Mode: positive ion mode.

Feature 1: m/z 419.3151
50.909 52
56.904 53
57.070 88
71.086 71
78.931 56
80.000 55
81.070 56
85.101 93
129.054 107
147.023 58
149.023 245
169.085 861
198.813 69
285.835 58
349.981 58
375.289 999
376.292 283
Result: C26H43O4+; most likely C26H42O4 as [M+H]+. No structure assigned. Likely class: Benzene and substituted derivatives. It comes off at 461 s.
Annotated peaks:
- 57.070: C4H9+
- 71.086: C5H11+
- 81.070: C6H9+
- 85.101: C6H13+
- 129.054: C6H9O3+
- 149.023: C8H5O3+
- 169.085: C9H13O3+
- 375.289: C24H39O3+ (loss of C2H4O)

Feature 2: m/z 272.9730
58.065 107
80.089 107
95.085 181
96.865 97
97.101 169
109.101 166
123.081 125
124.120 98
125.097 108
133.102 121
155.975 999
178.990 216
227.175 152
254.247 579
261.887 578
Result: Low-mass fragments fit 58.065 C3H8N+. No confident formula. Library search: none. It comes off at 463 s.

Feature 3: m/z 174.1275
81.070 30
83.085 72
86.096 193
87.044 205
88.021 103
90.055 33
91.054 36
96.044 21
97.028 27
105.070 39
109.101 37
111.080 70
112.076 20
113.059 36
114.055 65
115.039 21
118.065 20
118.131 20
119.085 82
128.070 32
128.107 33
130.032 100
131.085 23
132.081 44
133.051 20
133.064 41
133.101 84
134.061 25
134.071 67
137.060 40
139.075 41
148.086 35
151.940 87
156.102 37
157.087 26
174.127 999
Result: Ion formula probably C12H16N+. A better scan would help confirm this. It comes off at 464 s.

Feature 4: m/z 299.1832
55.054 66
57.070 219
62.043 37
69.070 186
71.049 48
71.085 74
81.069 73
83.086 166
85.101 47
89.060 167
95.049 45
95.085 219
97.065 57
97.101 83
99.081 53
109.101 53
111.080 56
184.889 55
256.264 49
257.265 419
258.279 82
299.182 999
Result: Ion formula probably C14H28NaO5+. A better scan would help confirm this. It comes off at 464 s.
Possible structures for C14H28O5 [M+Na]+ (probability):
- 2,3,14-trihydroxytetradecanoic acid, O=C(O)C(O)C(O)CCCCCCCCCCCO (10%)
- something else (90%)
Annotated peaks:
- 55.054: C4H7+
- 57.070: C4H9+
- 69.070: C5H9+
- 71.049: C4H7O+
- 71.085: C5H11+
- 81.069: C6H9+
- 83.086: C6H11+
- 85.101: C6H13+
- 89.060: C4H9O2+
- 95.049: C6H7O+
- 95.085: C7H11+
- 97.065: C6H9O+
- 97.101: C7H13+
- 99.081: C6H11O+
- 109.101: C8H13+
- 111.080: C7H11O+
- 299.182: C14H28NaO5+ precursor

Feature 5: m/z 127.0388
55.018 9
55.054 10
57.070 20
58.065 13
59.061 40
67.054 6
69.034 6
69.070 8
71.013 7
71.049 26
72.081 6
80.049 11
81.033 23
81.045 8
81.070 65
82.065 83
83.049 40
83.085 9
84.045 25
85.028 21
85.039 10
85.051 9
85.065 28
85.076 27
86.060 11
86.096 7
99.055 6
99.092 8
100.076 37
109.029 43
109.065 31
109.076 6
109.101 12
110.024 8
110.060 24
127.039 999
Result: Ion formula C6H7O3+; adduct and structure open. It comes off at 466 s.

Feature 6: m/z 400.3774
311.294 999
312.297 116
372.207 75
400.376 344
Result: Ion formula probably C24H50NO3+. A better scan would help confirm this. It comes off at 467 s.
Possible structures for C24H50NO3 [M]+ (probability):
- 2-hydroxyethyl-dimethyl-(2-octadecanoyloxyethyl)azanium, CCCCCCCCCCCCCCCCCC(=O)OCC[N+](C)(C)CCO (31%)
- something else (69%)
Annotated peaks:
- 311.294: C20H39O2+ (loss of C4H11NO)
- 400.376: C24H50NO3+ precursor

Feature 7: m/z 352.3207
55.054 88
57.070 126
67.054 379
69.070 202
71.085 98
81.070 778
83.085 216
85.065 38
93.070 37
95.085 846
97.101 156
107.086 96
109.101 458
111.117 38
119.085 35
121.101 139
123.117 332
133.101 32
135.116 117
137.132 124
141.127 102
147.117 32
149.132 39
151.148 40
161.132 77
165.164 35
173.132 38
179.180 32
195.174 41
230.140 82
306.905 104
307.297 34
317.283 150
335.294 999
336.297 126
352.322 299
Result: Tentatively the lipid FA 22:3 (C22H38O2, [M+NH4]+). It comes off at 468 s.
Annotated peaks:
- 55.054: C4H7+
- 57.070: C4H9+
- 67.054: C5H7+
- 69.070: C5H9+
- 71.085: C5H11+
- 81.070: C6H9+
- 83.085: C6H11+
- 95.085: C7H11+
- 97.101: C7H13+
- 107.086: C8H11+
- 109.101: C8H13+
- 121.101: C9H13+
- 123.117: C9H15+
- 135.116: C10H15+
- 137.132: C10H17+
- 141.127: C9H17O+
- 151.148: C11H19+
- 161.132: C12H17+
- 195.174: C13H23O+
- 317.283: C22H37O+ (loss of H2O + NH3)
- 335.294: C22H39O2+ (loss of NH3)
- 352.322: C22H42NO2+ precursor

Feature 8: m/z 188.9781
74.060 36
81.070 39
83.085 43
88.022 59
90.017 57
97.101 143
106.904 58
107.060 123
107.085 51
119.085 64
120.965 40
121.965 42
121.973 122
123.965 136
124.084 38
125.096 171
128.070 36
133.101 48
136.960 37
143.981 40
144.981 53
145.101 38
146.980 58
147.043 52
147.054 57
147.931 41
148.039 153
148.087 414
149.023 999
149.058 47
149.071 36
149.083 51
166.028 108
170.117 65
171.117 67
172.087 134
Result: Likely inorganic or metal-containing ion. A better scan would help confirm this. It comes off at 468 s.

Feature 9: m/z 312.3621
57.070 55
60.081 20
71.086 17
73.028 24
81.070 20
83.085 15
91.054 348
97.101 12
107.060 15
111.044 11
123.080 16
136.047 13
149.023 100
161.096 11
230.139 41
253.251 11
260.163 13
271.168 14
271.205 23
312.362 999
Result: Candidate ion formulas, none certain: C21H46N+ (score 0.78, explains 46%). If C21H46N+: main product ions: 83.085 C6H11+, 71.086 C5H11+, 60.081 C3H10N+, 57.070 C4H9+. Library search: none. It comes off at 470 s.

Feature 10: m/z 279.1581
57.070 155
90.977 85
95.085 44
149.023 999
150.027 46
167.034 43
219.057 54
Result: Tentatively Dibutyl phthalate, CCCCOC(=O)c1ccccc1C(=O)OCCCC or a related isomer (C16H22O4, [M+H]+). Likely class: Benzene and substituted derivatives. It comes off at 472 s.
Possible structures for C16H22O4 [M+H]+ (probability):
- Dibutyl phthalate, CCCCOC(=O)c1ccccc1C(=O)OCCCC (65%)
- Diisobutyl phthalate, CC(C)COC(=O)c1ccccc1C(=O)OCC(C)C (8%)
- something else (27%)
Annotated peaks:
- 57.070: C4H9+
- 95.085: C7H11+
- 149.023: C8H5O3+
- 167.034: C8H7O4+

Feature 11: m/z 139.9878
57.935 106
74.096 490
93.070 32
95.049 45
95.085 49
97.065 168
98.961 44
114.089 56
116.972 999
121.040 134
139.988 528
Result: Likely inorganic or metal-containing ion. A better scan would help confirm this. It comes off at 473 s.

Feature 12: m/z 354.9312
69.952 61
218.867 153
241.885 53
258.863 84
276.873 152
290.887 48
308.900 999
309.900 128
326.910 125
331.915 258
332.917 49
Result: Likely inorganic or metal-containing ion. It comes off at 473 s.

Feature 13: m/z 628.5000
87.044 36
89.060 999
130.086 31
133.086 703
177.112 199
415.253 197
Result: Tentatively CCCCCCCCCCCCCCOCCOCCOCCOCCOCCOCCOCCOCCOCCO or a related isomer (C32H66O10, [M+NH4]+). Likely class: Organooxygen compounds. It comes off at 473 s.
Possible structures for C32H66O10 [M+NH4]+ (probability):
- CCCCCCCCCCCCCCOCCOCCOCCOCCOCCOCCOCCOCCOCCO (66%)
- something else (34%)
Annotated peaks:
- 89.060: C4H9O2+
- 133.086: C6H13O3+
- 177.112: C8H17O4+
- 415.253: C18H39O10+

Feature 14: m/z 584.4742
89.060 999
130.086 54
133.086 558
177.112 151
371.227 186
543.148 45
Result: Tentatively CCCCCCCCCCCCCCOCCOCCOCCOCCOCCOCCOCCOCCO or a related isomer (C30H62O9, [M+NH4]+). It comes off at 475 s.
Possible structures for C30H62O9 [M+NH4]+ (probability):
- CCCCCCCCCCCCCCOCCOCCOCCOCCOCCOCCOCCOCCO (62%)
- something else (38%)
Annotated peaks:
- 89.060: C4H9O2+
- 133.086: C6H13O3+
- 177.112: C8H17O4+
- 371.227: C16H35O9+

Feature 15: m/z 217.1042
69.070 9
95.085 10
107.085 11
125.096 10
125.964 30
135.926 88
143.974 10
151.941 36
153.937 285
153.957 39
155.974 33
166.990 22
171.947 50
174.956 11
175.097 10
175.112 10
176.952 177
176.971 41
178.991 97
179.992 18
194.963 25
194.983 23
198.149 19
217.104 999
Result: Ion formula probably C8H18NaO5+. A better scan would help confirm this. It comes off at 477 s.

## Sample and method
Mass spectrometer: Q Exactive
Run details: run type: blank; method: C18 positive ESI Q Exactive Plus
Project: Environmental metabolome of science and office buildings
Accession: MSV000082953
